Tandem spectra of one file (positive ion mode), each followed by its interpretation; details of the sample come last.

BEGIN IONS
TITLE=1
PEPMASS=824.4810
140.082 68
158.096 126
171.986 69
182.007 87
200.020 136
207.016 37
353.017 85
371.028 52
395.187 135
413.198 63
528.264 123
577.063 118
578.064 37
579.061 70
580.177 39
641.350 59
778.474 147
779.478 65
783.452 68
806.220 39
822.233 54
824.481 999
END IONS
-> Losses from the precursor: CH2O2 to 778.474. Fragments with one fitting formula: 158.096 C11H12N+. No confident formula. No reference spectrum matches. RT 1.5 min.

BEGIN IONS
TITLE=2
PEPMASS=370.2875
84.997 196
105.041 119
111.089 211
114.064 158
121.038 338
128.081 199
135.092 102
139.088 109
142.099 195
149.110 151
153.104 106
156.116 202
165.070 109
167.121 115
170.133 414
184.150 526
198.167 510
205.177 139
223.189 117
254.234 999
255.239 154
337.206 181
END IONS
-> Fragments with one fitting formula: 135.092 C8H11N2+, 128.081 C5H10N3O+. No confident formula. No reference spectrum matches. RT 3.4 min.

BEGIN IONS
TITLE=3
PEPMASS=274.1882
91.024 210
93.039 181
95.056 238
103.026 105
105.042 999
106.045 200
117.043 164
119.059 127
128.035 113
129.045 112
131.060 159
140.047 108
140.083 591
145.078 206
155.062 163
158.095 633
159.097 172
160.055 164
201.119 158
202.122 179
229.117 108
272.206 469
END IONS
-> No confident formula. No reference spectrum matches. RT 0.5 min.

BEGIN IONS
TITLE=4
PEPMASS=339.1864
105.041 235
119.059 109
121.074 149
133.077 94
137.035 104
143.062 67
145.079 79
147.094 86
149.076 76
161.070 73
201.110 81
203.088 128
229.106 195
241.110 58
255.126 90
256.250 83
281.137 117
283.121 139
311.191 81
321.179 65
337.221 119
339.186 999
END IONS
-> Losses from the precursor: CO to 311.191. Fragments with one fitting formula: 133.077 C8H9N2+. No confident formula. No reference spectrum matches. RT 1.1 min.

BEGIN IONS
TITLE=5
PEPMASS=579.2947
447.212 38
449.229 39 C26H34NaO5+
460.225 25
461.229 41 C27H34NaO5+
462.234 25
491.245 21
508.309 20
517.260 28
522.258 20
533.253 411 C30H38NaO7+ (C2H6O lost)
534.255 185
535.266 70 C30H40NaO7+ (C2H4O lost)
536.272 19
550.260 41
551.267 36
551.297 48 C31H44NaO7+ (CO lost)
552.302 21
561.283 71 C32H42NaO7+ (H2O lost)
562.288 34
577.277 27
577.407 25
579.295 999 C32H44NaO8+ precursor
END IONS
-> Best ion formula, uncertain: C32H44NaO8+. RT 5.3 min.

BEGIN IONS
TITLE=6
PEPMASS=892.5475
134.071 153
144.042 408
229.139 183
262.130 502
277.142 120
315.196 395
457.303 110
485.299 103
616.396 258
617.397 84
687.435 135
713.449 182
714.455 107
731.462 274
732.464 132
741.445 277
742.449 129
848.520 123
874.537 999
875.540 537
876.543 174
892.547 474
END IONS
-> Losses from the precursor: H2O to 874.537. Fragments with one fitting formula: 134.071 C7H8N3+. No confident formula. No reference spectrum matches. RT 3.5 min.

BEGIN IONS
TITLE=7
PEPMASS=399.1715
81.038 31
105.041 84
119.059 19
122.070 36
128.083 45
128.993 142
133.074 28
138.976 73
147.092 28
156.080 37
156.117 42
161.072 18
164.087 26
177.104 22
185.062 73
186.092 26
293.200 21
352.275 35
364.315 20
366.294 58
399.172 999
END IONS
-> Fragments with one fitting formula: 156.080 C11H10N+, 147.092 C9H11N2+. No confident formula. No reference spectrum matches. RT 3.8 min.

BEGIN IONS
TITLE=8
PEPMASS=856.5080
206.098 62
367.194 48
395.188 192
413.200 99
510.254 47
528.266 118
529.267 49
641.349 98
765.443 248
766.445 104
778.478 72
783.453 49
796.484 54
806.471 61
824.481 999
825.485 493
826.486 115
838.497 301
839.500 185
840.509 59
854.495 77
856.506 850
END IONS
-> Losses from the precursor: H2O to 838.497, CH4O to 824.481, C3H9NO2 to 765.443. No confident formula. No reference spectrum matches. RT 1.6 min.

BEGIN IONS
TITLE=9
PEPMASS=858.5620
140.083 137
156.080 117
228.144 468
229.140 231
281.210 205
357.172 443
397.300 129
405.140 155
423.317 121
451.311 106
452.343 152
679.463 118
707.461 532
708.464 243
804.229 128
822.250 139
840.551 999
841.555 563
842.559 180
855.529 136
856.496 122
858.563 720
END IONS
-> Losses from the precursor: H2O to 840.551. Fragments with one fitting formula: 156.080 C11H10N+. No confident formula. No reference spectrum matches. RT 2.3 min.

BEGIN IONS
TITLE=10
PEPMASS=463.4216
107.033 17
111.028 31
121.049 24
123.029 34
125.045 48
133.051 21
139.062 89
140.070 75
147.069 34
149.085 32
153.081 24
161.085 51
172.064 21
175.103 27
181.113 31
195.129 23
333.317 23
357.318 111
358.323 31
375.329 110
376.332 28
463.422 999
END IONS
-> No confident formula. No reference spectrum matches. RT 6.5 min.

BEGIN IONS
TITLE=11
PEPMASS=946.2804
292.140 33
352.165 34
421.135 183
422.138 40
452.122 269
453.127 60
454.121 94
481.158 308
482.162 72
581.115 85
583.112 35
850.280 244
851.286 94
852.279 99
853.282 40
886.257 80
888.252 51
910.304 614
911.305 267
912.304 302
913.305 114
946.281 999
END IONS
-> Losses from the precursor: HCl to 910.304, C2H4O2 to 886.257. No confident formula. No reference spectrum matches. RT 2.9 min.

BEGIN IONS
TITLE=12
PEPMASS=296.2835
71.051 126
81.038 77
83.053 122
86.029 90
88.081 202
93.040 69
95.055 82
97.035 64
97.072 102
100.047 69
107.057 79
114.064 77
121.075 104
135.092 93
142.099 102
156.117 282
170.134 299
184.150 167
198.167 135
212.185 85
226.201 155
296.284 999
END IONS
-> No confident formula. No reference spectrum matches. RT 4.3 min.

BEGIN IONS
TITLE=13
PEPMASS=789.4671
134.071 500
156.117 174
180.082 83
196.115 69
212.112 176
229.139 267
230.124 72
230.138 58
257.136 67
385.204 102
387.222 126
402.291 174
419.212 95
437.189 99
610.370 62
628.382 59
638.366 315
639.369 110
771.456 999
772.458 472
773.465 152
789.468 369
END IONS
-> Losses from the precursor: H2O to 771.456. Fragments with one fitting formula: 134.071 C7H8N3+. No confident formula. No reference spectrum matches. RT 1.0 min.

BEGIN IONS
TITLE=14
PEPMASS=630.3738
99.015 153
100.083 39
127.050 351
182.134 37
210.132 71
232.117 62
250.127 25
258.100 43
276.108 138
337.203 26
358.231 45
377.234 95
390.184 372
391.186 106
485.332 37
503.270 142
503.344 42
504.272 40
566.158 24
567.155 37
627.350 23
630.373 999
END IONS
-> Fragments with one fitting formula: 127.050 C5H7N2O2+. No confident formula. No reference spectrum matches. RT 4.2 min.

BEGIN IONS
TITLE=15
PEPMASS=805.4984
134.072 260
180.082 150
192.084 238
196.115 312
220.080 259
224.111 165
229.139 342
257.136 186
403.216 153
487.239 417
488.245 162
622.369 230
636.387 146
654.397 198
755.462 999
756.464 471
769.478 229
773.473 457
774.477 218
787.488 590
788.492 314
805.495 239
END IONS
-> Losses from the precursor: H2O to 787.488, 2 H2O to 769.478. No confident formula. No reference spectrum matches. RT 1.1 min.

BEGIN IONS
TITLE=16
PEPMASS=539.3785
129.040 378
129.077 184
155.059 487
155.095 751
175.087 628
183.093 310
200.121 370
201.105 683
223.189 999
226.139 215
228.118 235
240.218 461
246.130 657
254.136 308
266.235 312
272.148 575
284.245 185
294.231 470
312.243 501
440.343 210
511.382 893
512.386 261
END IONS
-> Losses from the precursor: CO to 511.382. No confident formula. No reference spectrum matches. RT 3.1 min.

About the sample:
Organism or sample type: Lyngbya sp.
Mass spectrometer: impact HD
This injection: setting: Puerto Rico; extract: dichloromethane-methanol (2:1); material: cyanobacterial biomass
Study: Moorena bouillonii extracts
